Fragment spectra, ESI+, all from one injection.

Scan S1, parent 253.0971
vs >60%: m/z 91.0541 [C7H7+ (loss of C8H6N2O2)]; 94.0291 [C5H4NO+ (loss of C10H9NO)]
s 25-60%: m/z 132.0809 [C9H10N+ (loss of C6H3NO2)]; 253.0966 [C15H13N2O2+ (precursor)]
m 5-25%: m/z 66.0328; 93.0726; 103.0534 [C8H7+ (loss of C7H6N2O2)]; 112.0291; 115.0546 [C9H7+ (loss of C6H6N2O2)]; 116.0504 [C8H6N+ (loss of C7H7NO2)]; 116.9868; 117.0579 [C8H7N+•]; 121.0638; 123.0289; 129.0680; 139.0539 [C11H7+ (loss of C4H6N2O2)]; 153.0645; 155.0917; 158.0610 [C10H8NO+ (loss of C5H5NO)]; 160.0781; 166.0649 [C12H8N+ (loss of C3H5NO2)]; 168.0860; 208.0665; 210.0540; 225.1016 [C14H13N2O+ (loss of CO)]; 229.1330
w <5%: m/z 67.0438; 106.0668; 112.0861; 131.0501 [C9H7O+ (loss of C6H6N2O)]; 131.0843; 142.0798; 167.0724; 171.0223; 191.0328; 237.0672
Ion C15H13N2O2+, likely [M+H]+ of C15H12N2O2; structure open. Estimated probability 0.73. RT = 6.6 min

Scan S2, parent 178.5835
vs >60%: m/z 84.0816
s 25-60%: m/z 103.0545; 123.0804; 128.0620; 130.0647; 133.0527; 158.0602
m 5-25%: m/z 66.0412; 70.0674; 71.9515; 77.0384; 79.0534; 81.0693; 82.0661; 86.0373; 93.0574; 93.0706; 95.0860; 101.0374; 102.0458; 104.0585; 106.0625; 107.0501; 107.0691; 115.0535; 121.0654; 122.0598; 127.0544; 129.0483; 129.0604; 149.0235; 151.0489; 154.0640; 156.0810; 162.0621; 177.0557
No annotation. RT = 6.6 min

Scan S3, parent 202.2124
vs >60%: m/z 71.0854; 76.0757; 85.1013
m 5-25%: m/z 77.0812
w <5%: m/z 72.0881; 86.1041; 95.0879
No confident match or formula. RT = 6.6 min

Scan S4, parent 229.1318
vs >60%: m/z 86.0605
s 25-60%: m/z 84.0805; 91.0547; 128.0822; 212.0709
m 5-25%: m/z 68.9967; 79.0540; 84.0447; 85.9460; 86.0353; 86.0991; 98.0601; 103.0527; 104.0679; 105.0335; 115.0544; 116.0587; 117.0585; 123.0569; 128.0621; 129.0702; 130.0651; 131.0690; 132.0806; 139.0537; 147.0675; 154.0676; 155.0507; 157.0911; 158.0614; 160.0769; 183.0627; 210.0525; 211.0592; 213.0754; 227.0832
Fragments with one fitting formula: 132.0806 C9H10N+, 130.0651 C9H8N+, 115.0544 C9H7+, 98.0601 C5H8NO+, 91.0547 C7H7+, 86.0605 C4H8NO+, 84.0805 C5H10N+, 84.0447 C4H6NO+, 79.0540 C6H7+. Often a marker: 130.0651 (indole methylene), 91.0547 (benzyl or tropylium), 84.0805 (lysine or pipecolate immonium); isomers are possible. RT = 6.6 min

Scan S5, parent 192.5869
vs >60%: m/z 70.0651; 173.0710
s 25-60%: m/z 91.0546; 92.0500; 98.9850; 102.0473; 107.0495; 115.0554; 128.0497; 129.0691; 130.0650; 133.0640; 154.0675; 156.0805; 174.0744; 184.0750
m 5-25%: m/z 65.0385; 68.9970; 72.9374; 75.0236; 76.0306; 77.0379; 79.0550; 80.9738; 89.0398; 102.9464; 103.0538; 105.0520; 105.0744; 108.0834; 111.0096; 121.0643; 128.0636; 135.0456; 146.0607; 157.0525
Unknown. RT = 6.7 min

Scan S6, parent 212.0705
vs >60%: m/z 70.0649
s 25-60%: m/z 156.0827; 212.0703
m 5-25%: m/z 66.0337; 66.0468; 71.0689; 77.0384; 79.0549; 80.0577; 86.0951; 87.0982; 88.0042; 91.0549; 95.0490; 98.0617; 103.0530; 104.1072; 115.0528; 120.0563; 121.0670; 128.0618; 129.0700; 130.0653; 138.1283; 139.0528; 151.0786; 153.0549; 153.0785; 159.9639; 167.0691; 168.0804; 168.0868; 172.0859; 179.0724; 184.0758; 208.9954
Tentative composition C13H10NO2+. RT = 6.7 min

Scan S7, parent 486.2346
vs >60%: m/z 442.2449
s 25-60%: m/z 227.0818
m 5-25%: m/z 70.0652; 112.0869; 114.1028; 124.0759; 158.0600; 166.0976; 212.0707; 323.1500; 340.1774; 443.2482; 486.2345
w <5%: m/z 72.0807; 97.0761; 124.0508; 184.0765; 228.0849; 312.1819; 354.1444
Losses from the precursor: CO2 to 442.2449. Fragments with one fitting formula: 166.0976 C8H12N3O+, 124.0759 C7H10NO+, 114.1028 C5H12N3+, 112.0869 C5H10N3+, 70.0652 C4H8N+. Often a marker: 70.0652 (proline immonium); isomers are possible. RT = 6.7 min

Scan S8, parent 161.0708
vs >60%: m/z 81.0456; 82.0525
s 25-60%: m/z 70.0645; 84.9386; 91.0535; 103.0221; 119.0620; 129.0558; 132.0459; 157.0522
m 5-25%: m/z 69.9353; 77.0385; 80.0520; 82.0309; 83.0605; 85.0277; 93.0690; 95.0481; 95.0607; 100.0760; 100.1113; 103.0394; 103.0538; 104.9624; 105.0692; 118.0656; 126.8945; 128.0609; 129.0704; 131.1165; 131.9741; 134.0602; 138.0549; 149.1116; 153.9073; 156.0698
Tentative composition C9H9N2O+. RT = 6.7 min

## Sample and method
Sample origin: Talaromyces amestolkiae
Acquired on: impact II
Preparation in this study: Fungal extracts analyzed on a Bruker Impact II QTOF mass spectrometer.
Run details: material: fungal extract
Study: Set of Amazonian fungal strains part 3
Repository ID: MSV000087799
